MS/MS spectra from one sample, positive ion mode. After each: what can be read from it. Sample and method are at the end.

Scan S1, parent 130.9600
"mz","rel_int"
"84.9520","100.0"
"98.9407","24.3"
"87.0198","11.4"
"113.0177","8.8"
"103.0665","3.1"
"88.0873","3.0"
Likely inorganic or metal-containing ion. A better scan would help confirm this. Estimated probability 0.78. tR 87 s.

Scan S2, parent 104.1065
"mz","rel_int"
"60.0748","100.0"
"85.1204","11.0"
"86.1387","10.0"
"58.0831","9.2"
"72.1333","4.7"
Tentative composition C5H14NO+. Some main peaks are unassigned, so the spectrum may be mixed. tR 111 s.

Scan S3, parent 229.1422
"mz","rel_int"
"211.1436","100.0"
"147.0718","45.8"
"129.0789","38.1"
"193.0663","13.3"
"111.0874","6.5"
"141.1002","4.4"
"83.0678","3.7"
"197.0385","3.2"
Tentative composition C12H21O4+. A better scan would help confirm this. Some main peaks are unassigned, so the spectrum may be mixed. tR 7 s.

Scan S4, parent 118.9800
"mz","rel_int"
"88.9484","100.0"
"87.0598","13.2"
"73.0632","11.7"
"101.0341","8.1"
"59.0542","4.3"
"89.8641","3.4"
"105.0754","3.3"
Likely inorganic or metal-containing ion. A better scan would help confirm this. Estimated probability 0.78. tR 27 s.

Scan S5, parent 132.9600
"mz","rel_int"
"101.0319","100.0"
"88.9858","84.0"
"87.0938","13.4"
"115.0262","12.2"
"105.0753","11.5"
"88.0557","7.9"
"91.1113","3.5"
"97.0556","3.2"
Likely inorganic or metal-containing ion. A better scan would help confirm this. Estimated probability 0.78. tR 85 s.

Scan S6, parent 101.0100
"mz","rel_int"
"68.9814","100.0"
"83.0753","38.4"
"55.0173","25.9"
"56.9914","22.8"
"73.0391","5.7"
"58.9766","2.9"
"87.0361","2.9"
Likely inorganic or metal-containing ion. A better scan would help confirm this. Estimated probability 0.69. tR 87 s.

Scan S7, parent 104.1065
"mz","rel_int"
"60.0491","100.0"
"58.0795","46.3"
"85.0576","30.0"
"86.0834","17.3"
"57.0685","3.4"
Tentative composition C5H14NO+. A better scan would help confirm this. Some main peaks are unassigned, so the spectrum may be mixed. tR 112 s.

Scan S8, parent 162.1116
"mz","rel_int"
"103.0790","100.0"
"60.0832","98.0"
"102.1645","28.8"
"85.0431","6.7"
Tentative composition C7H16NO3+. A better scan would help confirm this. Some main peaks are unassigned, so the spectrum may be mixed. tR 111 s.

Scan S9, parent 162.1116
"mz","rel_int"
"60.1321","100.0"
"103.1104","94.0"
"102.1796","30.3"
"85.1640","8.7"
Composition C7H16NO3+; not identified further. A better scan would help confirm this. Some main peaks are unassigned, so the spectrum may be mixed. tR 132 s.

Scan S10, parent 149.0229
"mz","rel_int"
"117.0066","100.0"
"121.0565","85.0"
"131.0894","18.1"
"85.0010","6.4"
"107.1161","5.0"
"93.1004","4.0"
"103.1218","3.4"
Tentative composition C8H5O3+. A better scan would help confirm this. Some main peaks are unassigned, so the spectrum may be mixed. tR 86 s.

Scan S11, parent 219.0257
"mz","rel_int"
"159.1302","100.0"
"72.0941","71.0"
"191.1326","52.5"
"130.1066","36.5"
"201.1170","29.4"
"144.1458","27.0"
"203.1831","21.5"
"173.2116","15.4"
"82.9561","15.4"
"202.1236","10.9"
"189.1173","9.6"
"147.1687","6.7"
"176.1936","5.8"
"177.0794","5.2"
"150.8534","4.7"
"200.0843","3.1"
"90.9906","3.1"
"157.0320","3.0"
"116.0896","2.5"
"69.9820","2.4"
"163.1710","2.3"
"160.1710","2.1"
Likely inorganic or metal-containing ion. A better scan would help confirm this. Estimated probability 0.78. tR 129 s.

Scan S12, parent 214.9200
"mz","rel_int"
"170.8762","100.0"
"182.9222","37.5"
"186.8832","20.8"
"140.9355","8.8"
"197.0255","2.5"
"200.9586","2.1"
Likely inorganic or metal-containing ion. Estimated probability 0.80. tR 94 s.

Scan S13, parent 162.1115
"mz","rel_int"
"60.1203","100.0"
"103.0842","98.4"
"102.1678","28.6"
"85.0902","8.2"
Tentative composition C7H16NO3+. A better scan would help confirm this. Some main peaks are unassigned, so the spectrum may be mixed. tR 120 s.

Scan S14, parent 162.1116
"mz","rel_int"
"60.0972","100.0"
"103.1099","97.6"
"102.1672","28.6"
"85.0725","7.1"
Tentative composition C7H16NO3+. A better scan would help confirm this. Some main peaks are unassigned, so the spectrum may be mixed. tR 111 s.

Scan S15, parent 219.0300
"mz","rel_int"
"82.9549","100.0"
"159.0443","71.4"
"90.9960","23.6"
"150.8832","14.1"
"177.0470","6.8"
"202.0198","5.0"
Likely inorganic or metal-containing ion. A better scan would help confirm this. Estimated probability 0.78. tR 105 s.

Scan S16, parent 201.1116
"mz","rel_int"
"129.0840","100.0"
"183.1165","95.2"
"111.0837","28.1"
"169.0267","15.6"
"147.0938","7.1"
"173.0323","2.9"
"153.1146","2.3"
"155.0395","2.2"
Tentative composition C10H17O4+. A better scan would help confirm this. Some main peaks are unassigned, so the spectrum may be mixed. tR 75 s.

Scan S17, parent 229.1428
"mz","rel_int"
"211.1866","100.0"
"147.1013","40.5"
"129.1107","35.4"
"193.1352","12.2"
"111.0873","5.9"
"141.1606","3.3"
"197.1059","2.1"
Composition C12H21O4+; not identified further. A better scan would help confirm this. Some main peaks are unassigned, so the spectrum may be mixed. tR 67 s.

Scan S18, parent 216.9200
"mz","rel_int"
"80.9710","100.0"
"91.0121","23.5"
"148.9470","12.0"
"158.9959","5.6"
Likely inorganic or metal-containing ion. Estimated probability 0.80. tR 107 s.

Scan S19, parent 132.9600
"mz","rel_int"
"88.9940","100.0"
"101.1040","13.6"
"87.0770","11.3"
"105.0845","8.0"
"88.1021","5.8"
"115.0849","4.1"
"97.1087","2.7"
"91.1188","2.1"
Likely inorganic or metal-containing ion. A better scan would help confirm this. Estimated probability 0.78. tR 20 s.

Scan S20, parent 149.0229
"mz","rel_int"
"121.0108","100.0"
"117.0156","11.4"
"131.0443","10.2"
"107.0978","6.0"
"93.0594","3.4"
Tentative composition C8H5O3+. A better scan would help confirm this. Some main peaks are unassigned, so the spectrum may be mixed. tR 65 s.

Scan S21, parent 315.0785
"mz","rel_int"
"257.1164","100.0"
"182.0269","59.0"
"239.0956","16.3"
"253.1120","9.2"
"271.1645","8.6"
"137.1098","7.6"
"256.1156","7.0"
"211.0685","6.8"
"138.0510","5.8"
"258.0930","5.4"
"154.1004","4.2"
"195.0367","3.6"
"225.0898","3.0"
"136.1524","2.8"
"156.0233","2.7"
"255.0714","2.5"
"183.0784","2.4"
Composition C10H16N2NaO8+; not identified further. A better scan would help confirm this. Some main peaks are unassigned, so the spectrum may be mixed. tR 119 s.

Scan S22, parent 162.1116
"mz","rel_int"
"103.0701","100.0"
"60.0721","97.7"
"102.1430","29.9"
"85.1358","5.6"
Tentative composition C7H16NO3+. A better scan would help confirm this. Some main peaks are unassigned, so the spectrum may be mixed. tR 115 s.

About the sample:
Sample origin: Homo sapiens
Mass spectrometer: LTQ Orbitrap Velos (Thermo Scientific)
Preparation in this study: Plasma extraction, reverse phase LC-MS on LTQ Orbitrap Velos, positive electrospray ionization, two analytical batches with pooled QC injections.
Material: maternal plasma
Title: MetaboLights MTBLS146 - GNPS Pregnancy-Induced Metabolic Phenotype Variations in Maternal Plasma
